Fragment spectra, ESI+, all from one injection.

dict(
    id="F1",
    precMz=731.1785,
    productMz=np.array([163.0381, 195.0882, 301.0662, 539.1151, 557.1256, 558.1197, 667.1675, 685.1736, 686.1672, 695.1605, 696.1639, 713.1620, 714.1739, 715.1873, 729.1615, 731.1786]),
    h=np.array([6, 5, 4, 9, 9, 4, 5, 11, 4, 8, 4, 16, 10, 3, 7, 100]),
    ion=["C9H7O3+", "", "C14H14NaO6+", "", "", "", "", "C31H34NaO16+ loss of CH2O2", "", "", "", "C32H34NaO17+ loss of H2O", "C32H35NaO17+•", "", "", "C32H36NaO18+ precursor"]
)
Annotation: C32H36NaO18+; most likely C32H36O18 as [M+Na]+. No structure assigned. Estimated probability 0.83. Observed at 2.9 min.
Ranked candidates for C32H36O18 [M+Na]+: O=C(OC1CC(O)(C(=O)O)CC(O)C1O)C1C(C(=O)OC2CC(O)(C(=O)O)CC(O)C2O)C(c2ccc(O)c(O)c2)C1c1ccc(O)c(O)c1 0.48; not listed 0.52

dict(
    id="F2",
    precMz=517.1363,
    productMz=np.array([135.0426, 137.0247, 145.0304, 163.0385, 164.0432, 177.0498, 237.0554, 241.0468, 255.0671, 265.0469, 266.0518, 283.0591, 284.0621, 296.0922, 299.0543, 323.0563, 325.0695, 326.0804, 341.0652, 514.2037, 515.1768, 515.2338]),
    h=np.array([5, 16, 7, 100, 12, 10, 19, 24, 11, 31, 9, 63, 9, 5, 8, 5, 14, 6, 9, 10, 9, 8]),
    ion=["C8H7O2+", "", "", "C9H7O3+", "", "", "C15H9O3+", "", "", "C16H9O4+", "", "C16H11O5+", "", "", "C16H11O6+", "C18H11O6+", "C18H13O6+", "", "C18H13O7+", "", "", ""]
)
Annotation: [M+H]+ of C25H24O12; a weak lead is Isochlorogenic acid A, O=C(C=Cc1ccc(O)c(O)c1)OC1CC(O)(C(=O)O)CC(OC(=O)C=Cc2ccc(O)c(O)c2)C1O or something close to it. Estimated probability 0.66. Observed at 3.6 min.
Ranked candidates for C25H24O12 [M+H]+: O=C(C=Cc1ccc2c(c1)OC(=O)CC(c1ccc(O)c(O)c1)O2)OC1CC(O)(C(=O)O)CC(O)C1O (in silico) 0.08; Cynarin, O=C(C=Cc1ccc(O)c(O)c1)OC1CC(OC(=O)C=Cc2ccc(O)c(O)c2)(C(=O)O)CC(O)C1O 0.07; 3,4-di-O-caffeoylquinic acid, O=C(C=Cc1ccc(O)c(O)c1)OC1CC(O)(C(=O)O)CC(O)C1OC(=O)C=Cc1ccc(O)c(O)c1 0.06; Isochlorogenic acid A, O=C(C=Cc1ccc(O)c(O)c1)OC1CC(O)(C(=O)O)CC(OC(=O)C=Cc2ccc(O)c(O)c2)C1O 0.05; not listed 0.74

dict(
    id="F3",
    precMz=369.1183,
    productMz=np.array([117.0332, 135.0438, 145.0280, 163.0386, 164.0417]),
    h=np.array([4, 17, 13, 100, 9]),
    ion=["C8H5O+", "C8H7O2+", "C9H5O2+", "C9H7O3+", ""]
)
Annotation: C17H21O9+; most likely C17H20O9 as [M+H]+. No structure assigned. Estimated probability 0.99. Observed at 3.0 min.
Ranked candidates for C17H20O9 [M+H]+: Methyl chlorogenate, COC(=O)C1(O)CC(O)C(O)C(OC(=O)C=Cc2ccc(O)c(O)c2)C1 0.30; Methyl-4-O-caffeoylquinate, COC(=O)C1(O)CC(O)C(OC(=O)C=Cc2ccc(O)c(O)c2)C(O)C1 0.11; 3-O-caffeoyl-1-methylquinic acid, COC1(C(=O)O)CC(O)C(O)C(OC(=O)C=Cc2ccc(O)c(O)c2)C1 0.07; COC1(C(=O)O)CC(O)C(OC(=O)C=Cc2ccc(O)c(O)c2)C(O)C1 0.03; COC1(C(=O)O)CCC(OC(=O)C=Cc2ccc(O)c(O)c2)C(O)C1O 0.03; not listed 0.46

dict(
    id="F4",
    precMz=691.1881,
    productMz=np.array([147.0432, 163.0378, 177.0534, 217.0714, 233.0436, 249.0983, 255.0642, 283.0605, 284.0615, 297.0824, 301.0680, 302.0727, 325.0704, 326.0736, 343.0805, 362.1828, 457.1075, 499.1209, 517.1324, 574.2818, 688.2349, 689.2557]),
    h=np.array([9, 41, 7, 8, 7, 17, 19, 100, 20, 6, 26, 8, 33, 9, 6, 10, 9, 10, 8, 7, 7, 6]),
    ion=["C9H7O2+", "C9H7O3+", "C10H9O3+", "C9H13O6+", "C12H9O5+", "", "C15H11O4+", "C16H11O5+", "", "C10H17O10+", "C16H13O6+", "", "C18H13O6+", "", "C18H15O7+", "", "", "C25H23O11+", "C25H25O12+", "", "", ""]
)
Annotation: Ion formula probably C32H35O17+. Estimated probability 0.59. Observed at 3.3 min.

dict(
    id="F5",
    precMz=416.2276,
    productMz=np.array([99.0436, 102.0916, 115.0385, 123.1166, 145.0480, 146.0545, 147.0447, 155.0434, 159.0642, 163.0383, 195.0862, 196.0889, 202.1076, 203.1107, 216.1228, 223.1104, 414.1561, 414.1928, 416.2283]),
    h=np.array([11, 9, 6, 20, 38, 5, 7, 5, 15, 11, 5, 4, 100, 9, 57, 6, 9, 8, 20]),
    ion=["C5H7O2+", "C5H12NO+", "C5H7O3+", "C9H15+", "C6H9O4+", "", "C9H7O2+", "", "C7H11O4+", "C9H7O3+", "C7H15O6+", "", "C9H16NO4+", "", "C10H18NO4+", "C16H15O+", "", "", "C20H34NO8+ precursor"]
)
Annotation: C20H34NO8+; most likely C20H33NO8 as [M+H]+. No structure assigned. This scan alone may not settle the call. Estimated probability 0.88. Observed at 3.4 min.

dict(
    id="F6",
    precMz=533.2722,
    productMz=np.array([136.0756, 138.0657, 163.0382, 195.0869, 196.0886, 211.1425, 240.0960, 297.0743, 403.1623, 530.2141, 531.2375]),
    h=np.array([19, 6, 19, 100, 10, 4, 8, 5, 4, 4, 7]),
    ion=["C8H10NO+", "C6H8N3O+", "C9H7O3+", "", "", "C11H19N2O2+", "", "C17H13O5+", "", "", ""]
)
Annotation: C25H37N6O7+; most likely C25H36N6O7 as [M+H]+. No structure assigned. Class: Polypeptides. This scan alone may not settle the call. Estimated probability 0.90. Observed at 3.3 min.

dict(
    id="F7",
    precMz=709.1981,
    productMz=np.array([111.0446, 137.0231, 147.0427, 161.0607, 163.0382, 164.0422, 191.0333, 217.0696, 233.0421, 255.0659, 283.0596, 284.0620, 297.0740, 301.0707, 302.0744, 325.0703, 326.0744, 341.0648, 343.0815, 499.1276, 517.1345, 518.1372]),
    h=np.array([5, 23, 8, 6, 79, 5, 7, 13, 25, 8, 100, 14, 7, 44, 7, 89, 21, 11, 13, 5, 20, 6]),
    ion=["C6H7O2+", "C7H5O3+", "C9H7O2+", "", "C9H7O3+", "", "C10H7O4+", "C9H13O6+", "C12H9O5+", "C15H11O4+", "C16H11O5+", "", "C17H13O5+", "C16H13O6+", "", "C18H13O6+", "", "C18H13O7+", "C18H15O7+", "C18H27O16+", "C25H25O12+", ""]
)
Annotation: C32H37O18+; most likely C32H36O18 as [M+H]+. No structure assigned. Estimated probability 0.84. Observed at 2.9 min.

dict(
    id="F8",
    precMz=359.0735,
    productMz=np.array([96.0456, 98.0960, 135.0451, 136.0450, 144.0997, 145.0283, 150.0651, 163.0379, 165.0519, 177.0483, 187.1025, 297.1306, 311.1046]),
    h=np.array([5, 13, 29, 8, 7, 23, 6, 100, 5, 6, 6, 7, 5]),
    ion=["", "", "", "", "", "C9H5O2+", "", "C9H7O3+", "C7H10NaO3+", "", "", "", ""]
)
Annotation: [M+Na]+ of C16H16O8; a weak lead is Dattelic acid, O=C(C=Cc1ccc(O)c(O)c1)OC1CC(C(=O)O)=CC(O)C1O or something close to it. Estimated probability 0.55. Observed at 3.4 min.
Ranked candidates for C16H16O8 [M+Na]+: Dattelic acid, O=C(C=Cc1ccc(O)c(O)c1)OC1CC(C(=O)O)=CC(O)C1O 0.21; 3-Caffeoylquinic acid lactone, O=C(C=Cc1ccc(O)c(O)c1)OC1CC2(O)CC(OC2=O)C1O 0.08; O=C(C=Cc1ccc(O)c(O)c1)OC(=O)C1=CC(O)C(O)C(O)C1 0.06; O=C(C=Cc1ccc(O)c(O)c1)OC12CC(O)C(O)C(C1)OC2=O 0.06; 4-o-caffeoylshikimic acid, O=C(C=Cc1ccc(O)c(O)c1)OC1C(O)C=C(C(=O)O)CC1O 0.06; not listed 0.53

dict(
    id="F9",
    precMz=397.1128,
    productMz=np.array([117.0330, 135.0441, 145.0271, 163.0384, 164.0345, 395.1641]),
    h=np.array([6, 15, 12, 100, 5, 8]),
    ion=["C8H5O+", "C8H7O2+", "C9H5O2+", "C9H7O3+", "", ""]
)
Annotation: C18H21O10+; most likely C18H20O10 as [M+H]+. No structure assigned. Estimated probability 0.85. Observed at 3.5 min.
Ranked candidates for C18H20O10 [M+H]+: COC(=O)C12CC(O)C(O)C(O1)C(COC(=O)C=Cc1ccc(O)c(O)c1)O2 0.10; CC(=O)OC1(C(=O)O)CC(O)C(OC(=O)C=Cc2ccc(O)c(O)c2)C(O)C1 0.04; CC(=O)OC1C(O)CC(O)(C(=O)O)CC1OC(=O)C=Cc1ccc(O)c(O)c1 0.03; not listed 0.83

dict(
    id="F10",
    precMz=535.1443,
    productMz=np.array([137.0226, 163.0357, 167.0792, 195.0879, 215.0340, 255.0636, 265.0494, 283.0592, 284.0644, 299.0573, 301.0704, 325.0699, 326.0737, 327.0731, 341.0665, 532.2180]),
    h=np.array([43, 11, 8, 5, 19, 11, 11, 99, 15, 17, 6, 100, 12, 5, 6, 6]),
    ion=["C7H5O3+", "", "", "", "C12H7O4+", "C15H11O4+", "C16H9O4+", "C16H11O5+", "", "", "C16H13O6+", "C18H13O6+", "", "", "C18H13O7+", ""]
)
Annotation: Ion formula probably C25H27O13+. Estimated probability 0.73. Observed at 3.0 min.

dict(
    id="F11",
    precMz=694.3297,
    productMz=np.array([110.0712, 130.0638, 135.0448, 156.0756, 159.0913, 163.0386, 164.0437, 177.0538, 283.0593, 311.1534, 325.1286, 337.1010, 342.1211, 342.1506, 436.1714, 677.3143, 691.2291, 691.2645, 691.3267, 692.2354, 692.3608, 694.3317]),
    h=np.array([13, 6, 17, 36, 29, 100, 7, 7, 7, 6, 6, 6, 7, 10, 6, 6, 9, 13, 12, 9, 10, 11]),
    ion=["C5H8N3+", "C9H8N+", "C8H7O2+", "C6H10N3O2+", "C10H11N2+", "C9H7O3+", "", "C10H9O3+", "", "", "", "", "", "C12H20N7O5+", "", "", "", "", "", "", "", "C33H44N9O8+ precursor"]
)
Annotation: Ion formula probably C33H44N9O8+. Estimated probability 0.54. Observed at 3.8 min.

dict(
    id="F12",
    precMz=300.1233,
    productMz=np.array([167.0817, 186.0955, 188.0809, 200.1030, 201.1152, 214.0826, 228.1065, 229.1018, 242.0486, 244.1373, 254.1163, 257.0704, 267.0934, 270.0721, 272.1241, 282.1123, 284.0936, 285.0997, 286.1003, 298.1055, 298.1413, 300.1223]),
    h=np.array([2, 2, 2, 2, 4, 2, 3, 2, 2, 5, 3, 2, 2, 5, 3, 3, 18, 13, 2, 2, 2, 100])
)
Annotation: Composition C17H18NO4+; not identified further. This scan alone may not settle the call. Observed at 3.0 min.

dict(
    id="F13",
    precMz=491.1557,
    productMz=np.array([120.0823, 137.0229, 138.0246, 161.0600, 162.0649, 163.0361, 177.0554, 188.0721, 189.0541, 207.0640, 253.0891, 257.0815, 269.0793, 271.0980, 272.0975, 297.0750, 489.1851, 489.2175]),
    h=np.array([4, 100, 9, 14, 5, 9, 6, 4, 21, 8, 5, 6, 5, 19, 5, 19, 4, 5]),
    ion=["", "C7H5O3+", "", "C10H9O2+", "", "", "C10H9O3+", "", "C11H9O3+", "C11H11O4+", "", "C15H13O4+", "C16H13O4+", "", "", "C17H13O5+", "", ""]
)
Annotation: Ion formula probably C24H27O11+. Estimated probability 0.75. Observed at 3.4 min.

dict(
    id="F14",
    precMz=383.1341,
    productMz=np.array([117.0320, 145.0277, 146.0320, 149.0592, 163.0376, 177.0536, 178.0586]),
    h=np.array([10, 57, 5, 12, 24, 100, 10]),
    ion=["", "C9H5O2+", "", "C9H9O2+", "C9H7O3+", "C10H9O3+", ""]
)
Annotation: [M+H]+ of C18H22O9; a weak lead is Methyl 3-O-feruloylquinate, COC(=O)C1(O)CC(O)C(O)C(OC(=O)C=Cc2ccc(O)c(OC)c2)C1 or something close to it. Estimated probability 0.52. Observed at 3.5 min.
Ranked candidates for C18H22O9 [M+H]+: Methyl 3-O-feruloylquinate, COC(=O)C1(O)CC(O)C(O)C(OC(=O)C=Cc2ccc(O)c(OC)c2)C1 0.20; COC(=O)C1(O)CC(O)C(OC(=O)C=Cc2ccc(O)c(OC)c2)C(O)C1 0.11; not listed 0.69

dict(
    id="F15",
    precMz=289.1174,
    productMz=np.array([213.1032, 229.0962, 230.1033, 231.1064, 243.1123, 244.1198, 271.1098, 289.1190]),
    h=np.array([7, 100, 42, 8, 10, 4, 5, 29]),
    ion=["", "C13H13N2O2+ loss of C2H4O2", "C13H14N2O2+•", "", "C14H15N2O2+ loss of CH2O2", "", "", "C15H17N2O4+ precursor"]
)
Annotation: C15H17N2O4+; most likely C15H16N2O4 as [M+H]+. No structure assigned. Estimated probability 0.79. Observed at 3.5 min.

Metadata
Source given for the study: food metagenome
Acquired on: maXis
Study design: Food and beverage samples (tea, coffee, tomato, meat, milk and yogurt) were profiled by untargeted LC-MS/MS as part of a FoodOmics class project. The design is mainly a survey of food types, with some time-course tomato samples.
Run details: method: C18 reversed-phase UHPLC, maXis Impact, positive mode; extract: ethanol; material: coffee
Study: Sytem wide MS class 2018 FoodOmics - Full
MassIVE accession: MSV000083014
